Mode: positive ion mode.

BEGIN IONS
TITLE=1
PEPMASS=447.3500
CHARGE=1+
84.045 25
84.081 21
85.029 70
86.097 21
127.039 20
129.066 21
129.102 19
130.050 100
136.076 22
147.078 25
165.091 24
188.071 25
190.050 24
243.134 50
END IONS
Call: Small ions: 130.050 C5H8NO3+, 129.066 C5H9N2O2+, 86.097 C5H12N+, 85.029 C4H5O2+, 84.081 C5H10N+, 84.045 C4H6NO+. Often a marker: 86.097 (leucine or isoleucine immonium), 84.081 (lysine or pipecolate immonium), 84.045 (glutamate or glutamine fragment); isomers are possible. Observed at 1.5 min.

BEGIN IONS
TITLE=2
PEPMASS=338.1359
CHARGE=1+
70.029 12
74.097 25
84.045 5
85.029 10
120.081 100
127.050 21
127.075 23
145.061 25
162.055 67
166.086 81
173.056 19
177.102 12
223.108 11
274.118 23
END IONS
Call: Best ion formula, uncertain: C15H20N3O6+. This scan alone may not settle the call. Estimated probability 0.70. Observed at 1.5 min.
Annotated peaks: 274.118 = C14H16N3O3+ (CH2O2 + H2O lost) | 223.108 = C11H15N2O3+ (C4H5NO3 lost) | 177.102 = C10H13N2O+ (C5H7NO5 lost) | 173.056 = C6H9N2O4+ (C9H11NO2 lost) | 166.086 = C9H12NO2+ (C6H8N2O4 lost) | 162.055 = C9H8NO2+ (C6H12N2O4 lost) | 145.061 = C5H9N2O3+ (C10H11NO3 lost) | 127.075 = C7H11O2+ | 127.050 = C5H7N2O2+ | 120.081 = C8H10N+ | 85.029 = C4H5O2+ | 84.045 = C4H6NO+ | 74.097 = C4H12N+ | 70.029 = C3H4NO+
Chance of each structure for C15H19N3O6 [M+H]+: Asp-Gly-Phe, NC(CC(=O)O)C(=O)NCC(=O)NC(Cc1ccccc1)C(=O)O: 14% | other: 86%

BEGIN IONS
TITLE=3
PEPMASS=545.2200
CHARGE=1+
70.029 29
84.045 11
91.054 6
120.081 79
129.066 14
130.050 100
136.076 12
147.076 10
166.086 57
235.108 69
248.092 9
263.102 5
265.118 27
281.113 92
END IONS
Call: Small ions: 147.076 C5H11N2O3+, 130.050 C5H8NO3+, 129.066 C5H9N2O2+, 120.081 C8H10N+, 91.054 C7H7+, 84.045 C4H6NO+, 70.029 C3H4NO+. Often a marker: 120.081 (phenylalanine immonium); isomers are possible. Observed at 1.5 min.

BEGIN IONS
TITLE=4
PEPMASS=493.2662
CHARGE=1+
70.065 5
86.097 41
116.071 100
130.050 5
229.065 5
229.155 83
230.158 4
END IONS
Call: Best ion formula, uncertain: C24H37N4O7+. Estimated probability 0.66. Observed at 1.5 min.
Annotated peaks: 229.155 = C11H21N2O3+ | 229.065 = C17H9O+ | 130.050 = C5H8NO3+ | 116.071 = C5H10NO2+ | 86.097 = C5H12N+ | 70.065 = C4H8N+

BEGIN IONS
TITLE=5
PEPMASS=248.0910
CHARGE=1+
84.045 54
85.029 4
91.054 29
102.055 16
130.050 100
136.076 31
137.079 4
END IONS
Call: [M+H-H2O]+ of C13H15NO5; a weak lead is N-Phenylacetylglutamic acid, O=C(O)CCC(NC(=O)Cc1ccccc1)C(=O)O or something close to it. Estimated probability 0.63. Observed at 1.5 min.
Annotated peaks: 136.076 = C8H10NO+ (C5H4O3 lost) | 130.050 = C5H8NO3+ (C8H6O lost) | 102.055 = C4H8NO2+ (C9H6O2 lost) | 91.054 = C7H7+ (C6H7NO4 lost) | 85.029 = C4H5O2+ (C9H9NO2 lost) | 84.045 = C4H6NO+ (C9H8O3 lost)
Chance of each structure for C13H15NO5 [M+H-H2O]+: N-Phenylacetylglutamic acid, O=C(O)CCC(NC(=O)Cc1ccccc1)C(=O)O: 45% | other: 55%

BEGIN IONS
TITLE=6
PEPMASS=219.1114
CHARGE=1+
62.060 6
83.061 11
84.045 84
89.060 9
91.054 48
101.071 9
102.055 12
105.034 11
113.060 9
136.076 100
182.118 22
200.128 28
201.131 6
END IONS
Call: Ion C12H15N2O2+, likely [M+H]+ of C12H14N2O2; structure open. Estimated probability 0.84. Observed at 1.6 min.
Annotated peaks: 136.076 = C8H10NO+ (C4H5NO lost) | 113.060 = C6H9O2+ (C6H6N2 lost) | 105.034 = C7H5O+ (C5H10N2O lost) | 102.055 = C4H8NO2+ (C8H7N lost) | 101.071 = C4H9N2O+ (C8H6O lost) | 91.054 = C7H7+ (C5H8N2O2 lost) | 84.045 = C4H6NO+ (C8H9NO lost) | 83.061 = C4H7N2+ (C8H8O2 lost) | 62.060 = C2H8NO+ (C10H7NO lost)

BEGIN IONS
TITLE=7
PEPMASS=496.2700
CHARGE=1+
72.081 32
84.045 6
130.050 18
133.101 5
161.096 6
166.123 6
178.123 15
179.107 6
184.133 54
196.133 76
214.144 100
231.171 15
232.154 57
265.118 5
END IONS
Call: Small ions: 133.101 C10H13+, 130.050 C5H8NO3+, 84.045 C4H6NO+, 72.081 C4H10N+. Formula candidates: C21H42N3O8S+, score 0.09. Observed at 1.6 min.

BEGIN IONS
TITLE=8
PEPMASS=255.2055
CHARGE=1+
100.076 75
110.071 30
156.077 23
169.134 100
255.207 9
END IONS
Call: Formula candidates: C14H27N2O2+, score 0.14. Observed at 1.6 min.

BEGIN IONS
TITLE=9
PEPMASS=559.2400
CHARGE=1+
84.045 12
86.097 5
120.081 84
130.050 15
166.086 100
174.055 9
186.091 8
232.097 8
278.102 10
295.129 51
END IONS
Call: Small ions: 130.050 C5H8NO3+, 120.081 C8H10N+, 86.097 C5H12N+, 84.045 C4H6NO+. Often a marker: 120.081 (phenylalanine immonium); isomers are possible. Observed at 1.6 min.

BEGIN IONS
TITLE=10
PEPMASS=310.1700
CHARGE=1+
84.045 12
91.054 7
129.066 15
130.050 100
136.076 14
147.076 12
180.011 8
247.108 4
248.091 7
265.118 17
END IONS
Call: Small ions: 91.054 C7H7+, 84.045 C4H6NO+. Observed at 1.6 min.

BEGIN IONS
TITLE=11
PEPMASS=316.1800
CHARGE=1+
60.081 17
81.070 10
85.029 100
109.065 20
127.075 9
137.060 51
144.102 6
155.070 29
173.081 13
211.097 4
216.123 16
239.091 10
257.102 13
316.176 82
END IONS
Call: Small ions: 144.102 C7H14NO2+, 85.029 C4H5O2+, 81.070 C6H9+, 60.081 C3H10N+. Often a marker: 85.029 (the acylcarnitine marker); isomers are possible. Observed at 1.7 min.

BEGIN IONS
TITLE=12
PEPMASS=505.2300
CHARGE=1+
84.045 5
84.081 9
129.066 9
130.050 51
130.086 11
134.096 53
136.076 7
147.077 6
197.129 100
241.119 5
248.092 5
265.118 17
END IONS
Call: Best ion formula, uncertain: C24H33N4O8+. This scan alone may not settle the call. Estimated probability 0.68. Observed at 1.7 min.
Annotated peaks: 265.118 = C13H17N2O4+ | 248.092 = C13H14NO4+ | 241.119 = C11H17N2O4+ | 197.129 = C10H17N2O2+ | 147.077 = C5H11N2O3+ | 136.076 = C8H10NO+ | 134.096 = C9H12N+ | 130.086 = C6H12NO2+ | 130.050 = C5H8NO3+ | 129.066 = C5H9N2O2+ | 84.081 = C5H10N+ | 84.045 = C4H6NO+

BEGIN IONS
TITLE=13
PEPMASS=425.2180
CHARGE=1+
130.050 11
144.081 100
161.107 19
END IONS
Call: Formula candidates: C23H29N4O4+, score 0.61. The first would be C23H28N4O4 as [M+H]+. If C23H29N4O4+: assigned ions: 161.107 C10H13N2+, 144.081 C10H10N+, 130.050 C5H8NO3+. Observed at 1.7 min.

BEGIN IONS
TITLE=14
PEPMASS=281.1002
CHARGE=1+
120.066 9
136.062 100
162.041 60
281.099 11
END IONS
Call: [M+H]+ of C10H12N6O4; best candidate, uncertain: 3-hydroxy-2-(7H-purin-6-ylcarbamoylamino)butanoic acid, CC(O)C(NC(=O)Nc1ncnc2nc[nH]c12)C(=O)O. Estimated probability 0.66. Observed at 1.7 min.
Annotated peaks: 281.099 = C10H13N6O4+ (precursor) | 162.041 = C6H4N5O+ (C4H9NO3 lost) | 136.062 = C5H6N5+ (C5H7NO4 lost) | 120.066 = C4H10NO3+ (C6H3N5O lost)
Chance of each structure for C10H12N6O4 [M+H]+: 3-hydroxy-2-(7H-purin-6-ylcarbamoylamino)butanoic acid, CC(O)C(NC(=O)Nc1ncnc2nc[nH]c12)C(=O)O: 66% | other: 34%

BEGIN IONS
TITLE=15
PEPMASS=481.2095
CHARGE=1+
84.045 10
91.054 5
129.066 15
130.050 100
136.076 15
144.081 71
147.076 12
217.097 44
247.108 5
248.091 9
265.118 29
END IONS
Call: Small ions: 147.076 C5H11N2O3+, 144.081 C10H10N+, 130.050 C5H8NO3+, 129.066 C5H9N2O2+, 91.054 C7H7+, 84.045 C4H6NO+. Observed at 1.8 min.

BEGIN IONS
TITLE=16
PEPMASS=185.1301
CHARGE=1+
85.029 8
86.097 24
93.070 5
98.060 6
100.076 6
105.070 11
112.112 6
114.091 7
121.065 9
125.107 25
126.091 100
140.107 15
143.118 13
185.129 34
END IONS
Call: Small ions: 125.107 C7H13N2+, 112.112 C7H14N+, 105.070 C8H9+, 100.076 C5H10NO+, 98.060 C5H8NO+, 93.070 C7H9+, 86.097 C5H12N+, 85.029 C4H5O2+. Often a marker: 86.097 (leucine or isoleucine immonium); isomers are possible. Observed at 1.8 min.

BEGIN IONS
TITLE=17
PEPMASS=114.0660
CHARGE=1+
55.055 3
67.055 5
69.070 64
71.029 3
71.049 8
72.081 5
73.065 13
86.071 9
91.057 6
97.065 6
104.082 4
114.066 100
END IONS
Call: Best ion formula, uncertain: C4H8N3O+. The call may need more than this one scan. Observed at 1.8 min.

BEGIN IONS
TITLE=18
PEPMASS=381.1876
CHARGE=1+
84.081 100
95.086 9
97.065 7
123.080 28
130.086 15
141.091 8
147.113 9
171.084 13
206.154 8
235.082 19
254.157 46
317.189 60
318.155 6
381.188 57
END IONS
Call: Small ions: 147.113 C6H15N2O2+, 97.065 C6H9O+, 95.086 C7H11+, 84.081 C5H10N+. Often a marker: 84.081 (lysine or pipecolate immonium); isomers are possible. Formula candidates: C16H33N2O4S2+, score 0.38. Observed at 1.8 min.

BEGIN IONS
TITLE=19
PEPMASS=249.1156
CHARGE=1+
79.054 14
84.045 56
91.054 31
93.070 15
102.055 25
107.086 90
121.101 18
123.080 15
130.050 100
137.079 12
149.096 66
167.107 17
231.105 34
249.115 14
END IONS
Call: Precursor loses H2O to 231.105. Small ions: 121.101 C9H13+, 107.086 C8H11+, 93.070 C7H9+, 91.054 C7H7+, 79.054 C6H7+. Often a marker: 91.054 (benzyl or tropylium); isomers are possible. Observed at 1.8 min.

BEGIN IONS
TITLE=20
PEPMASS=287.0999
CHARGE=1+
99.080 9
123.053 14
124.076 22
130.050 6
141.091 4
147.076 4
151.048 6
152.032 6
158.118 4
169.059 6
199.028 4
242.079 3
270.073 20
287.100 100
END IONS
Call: [M+Na]+ of C13H16N2O4; probably Phenylacetylglutamine, NC(=O)CCC(NC(=O)Cc1ccccc1)C(=O)O or a near isomer. Estimated probability 0.76. Observed at 1.8 min.
Annotated peaks: 287.100 = C13H16N2NaO4+ (precursor) | 270.073 = C13H13NNaO4+ (NH3 lost) | 242.079 = C12H13NNaO3+ (CH3NO lost) | 169.059 = C5H10N2NaO3+ (C8H6O lost) | 152.032 = C5H7NNaO3+ (C8H9NO lost) | 151.048 = C5H8N2NaO2+ (C8H8O2 lost) | 147.076 = C5H11N2O3+ (C8H5NaO lost) | 141.091 = C8H13O2+ (C5H3N2NaO2 lost) | 130.050 = C5H8NO3+ (C8H8NNaO lost) | 124.076 = C7H10NO+ (C6H6NNaO3 lost) | 123.053 = C4H8N2NaO+ (C9H8O3 lost) | 99.080 = C6H11O+ (C7H5N2NaO3 lost)
Chance of each structure for C13H16N2O4 [M+Na]+: Phenylacetylglutamine, NC(=O)CCC(NC(=O)Cc1ccccc1)C(=O)O: 45% | other: 55%

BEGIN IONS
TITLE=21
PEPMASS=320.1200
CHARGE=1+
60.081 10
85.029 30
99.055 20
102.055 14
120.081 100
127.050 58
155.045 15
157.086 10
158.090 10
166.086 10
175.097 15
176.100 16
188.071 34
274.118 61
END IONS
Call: Small ions: 157.086 C8H13O3+, 155.045 C6H7N2O3+, 127.050 C5H7N2O2+, 120.081 C8H10N+, 102.055 C4H8NO2+, 99.055 C4H7N2O+, 85.029 C4H5O2+, 60.081 C3H10N+. Often a marker: 120.081 (phenylalanine immonium), 85.029 (the acylcarnitine marker); isomers are possible. Observed at 1.8 min.

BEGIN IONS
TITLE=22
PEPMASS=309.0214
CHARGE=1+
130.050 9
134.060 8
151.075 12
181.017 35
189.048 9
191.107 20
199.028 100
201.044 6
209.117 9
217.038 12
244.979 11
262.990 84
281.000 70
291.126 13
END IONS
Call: Probably not a sample metabolite as such: calcium adduct ion, CaC11H13N2O4S+. Estimated probability 0.67. Observed at 1.8 min.

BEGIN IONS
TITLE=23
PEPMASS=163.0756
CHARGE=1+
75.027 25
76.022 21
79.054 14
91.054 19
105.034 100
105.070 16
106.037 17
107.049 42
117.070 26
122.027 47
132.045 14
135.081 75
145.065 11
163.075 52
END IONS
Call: Ion C10H11O2+, likely [M+H]+ of C10H10O2; structure open. Estimated probability 0.89. Observed at 1.8 min.
Annotated peaks: 163.075 = C10H11O2+ (precursor) | 145.065 = C10H9O+ (H2O lost) | 135.081 = C9H11O+ (CO lost) | 117.070 = C9H9+ (CH2O2 lost) | 107.049 = C7H7O+ (C3H4O lost) | 105.070 = C8H9+ (C2H2O2 lost) | 105.034 = C7H5O+ (C3H6O lost) | 91.054 = C7H7+ (C3H4O2 lost) | 79.054 = C6H7+ (C4H4O2 lost)

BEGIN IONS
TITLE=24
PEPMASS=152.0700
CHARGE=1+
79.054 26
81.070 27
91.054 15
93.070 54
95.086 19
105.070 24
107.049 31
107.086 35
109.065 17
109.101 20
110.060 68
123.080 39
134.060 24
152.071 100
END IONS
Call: Ion C8H10NO2+, likely [M+H]+ of C8H9NO2; structure open. Estimated probability 0.74. Observed at 1.8 min.
Annotated peaks: 152.071 = C8H10NO2+ (precursor) | 134.060 = C8H8NO+ (H2O lost) | 110.060 = C6H8NO+ (C2H2O lost) | 109.065 = C7H9O+ (HNCO lost) | 107.049 = C7H7O+ (CH3NO lost) | 93.070 = C7H9+ (CHNO2 lost) | 91.054 = C7H7+ (CH3NO2 lost) | 81.070 = C6H9+ (C2HNO2 lost) | 79.054 = C6H7+ (C2H3NO2 lost)
Chance of each structure for C8H9NO2 [M+H]+: Acetaminophen, CC(=O)Nc1ccc(O)cc1: 19% | 1,2,3,6-Tetrahydrophthalimide, O=C1NC(=O)C2CC=CCC12: 11% | 2-Acetamidophenol, CC(=O)Nc1ccccc1O: 5% | other: 65%

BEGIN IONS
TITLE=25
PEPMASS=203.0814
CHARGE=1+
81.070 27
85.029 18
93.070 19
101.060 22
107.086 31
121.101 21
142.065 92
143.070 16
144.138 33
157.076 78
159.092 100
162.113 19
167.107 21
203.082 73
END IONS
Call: Ion C11H11N2O2+, likely [M+H]+ of C11H10N2O2; structure open. Estimated probability 0.77. Observed at 1.8 min.
Annotated peaks: 203.082 = C11H11N2O2+ (precursor) | 159.092 = C10H11N2+ (CO2 lost) | 157.076 = C10H9N2+ (CH2O2 lost) | 142.065 = C10H8N+ (CH3NO2 lost) | 107.086 = C8H11+ (C3N2O2 lost) | 93.070 = C7H9+ (C4H2N2O2 lost) | 85.029 = C4H5O2+ (C7H6N2 lost)
Chance of each structure for C11H10N2O2 [M+H]+: 2-amino-3-(1H-indol-3-yl)prop-2-enoic acid, NC(=Cc1c[nH]c2ccccc12)C(=O)O: 7% | Cc1cnc2c(N)cccc2c1C(=O)O (in silico): 6% | other: 87%

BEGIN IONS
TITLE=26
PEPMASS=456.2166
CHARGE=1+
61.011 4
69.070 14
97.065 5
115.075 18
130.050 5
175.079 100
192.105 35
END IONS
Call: Small ions: 130.050 C5H8NO3+, 69.070 C5H9+. Formula candidates: C21H34N3O6S+, score 0.46. Observed at 1.8 min.

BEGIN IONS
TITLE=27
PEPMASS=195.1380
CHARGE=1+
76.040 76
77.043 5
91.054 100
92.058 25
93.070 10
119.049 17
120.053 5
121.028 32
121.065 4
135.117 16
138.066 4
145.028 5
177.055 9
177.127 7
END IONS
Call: Ion C12H19O2+, likely [M+H]+ of C12H18O2; structure open. Much of the strong signal is not assigned to this ion. Observed at 1.9 min.

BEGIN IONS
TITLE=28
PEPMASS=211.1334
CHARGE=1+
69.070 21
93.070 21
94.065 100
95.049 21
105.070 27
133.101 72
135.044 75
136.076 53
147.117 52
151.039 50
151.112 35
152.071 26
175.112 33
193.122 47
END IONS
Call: Ion C12H19O3+, likely [M+H]+ of C12H18O3; structure open. Estimated probability 0.72. Observed at 1.9 min.
Annotated peaks: 193.122 = C12H17O2+ (H2O lost) | 175.112 = C12H15O+ (2 H2O lost) | 151.112 = C10H15O+ (C2H4O2 lost) | 147.117 = C11H15+ (CH2O2 + H2O lost) | 133.101 = C10H13+ (C2H6O3 lost) | 105.070 = C8H9+ (C4H10O3 lost) | 95.049 = C6H7O+ (C6H12O2 lost) | 93.070 = C7H9+ (C5H10O3 lost) | 69.070 = C5H9+ (C7H10O3 lost)
Chance of each structure for C12H18O3 [M+H]+: Jasmonic acid, CCC=CCC1C(=O)CCC1CC(=O)O: 17% | other: 83%

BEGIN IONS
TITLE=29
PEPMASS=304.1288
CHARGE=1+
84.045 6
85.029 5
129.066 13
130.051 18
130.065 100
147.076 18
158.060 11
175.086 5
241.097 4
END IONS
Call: [M+H]+ of C15H17N3O4, probably indol-3-ylacetylglutamine, NC(=O)CCC(NC(=O)Cc1c[nH]c2ccccc12)C(=O)O. Class: Carboxylic acids and derivatives. Estimated probability 0.72. Observed at 1.9 min.
Annotated peaks: 241.097 = C14H13N2O2+ (CH5NO2 lost) | 175.086 = C10H11N2O+ (piece *NC(=O)Cc1c[nH]c2ccccc12) | 158.060 = C10H8NO+ (piece *C(=O)Cc1c[nH]c2ccccc12) | 147.076 = C5H11N2O3+ (piece *NC(CCC(N)=O)C(=O)O) | 130.065 = C9H8N+ indolylmethyl (quinolinium) | 130.051 = C5H8NO3+ (piece *C(CCC(N)=O)C(=O)O) | 129.066 = C5H9N2O2+ (C10H9NO2 lost) | 85.029 = C4H5O2+ | 84.045 = C4H6NO+
Chance of each structure for C15H17N3O4 [M+H]+: indol-3-ylacetylglutamine, NC(=O)CCC(NC(=O)Cc1c[nH]c2ccccc12)C(=O)O: 72% | other: 28%

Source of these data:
Sample origin: Homo sapiens
Instrument: Q Exactive
This injection: clinical group: healthy; extract: methanol; method: C18 positive ESI, Q Exactive; material: urine
Study: Amerindians UrbanizationGradient
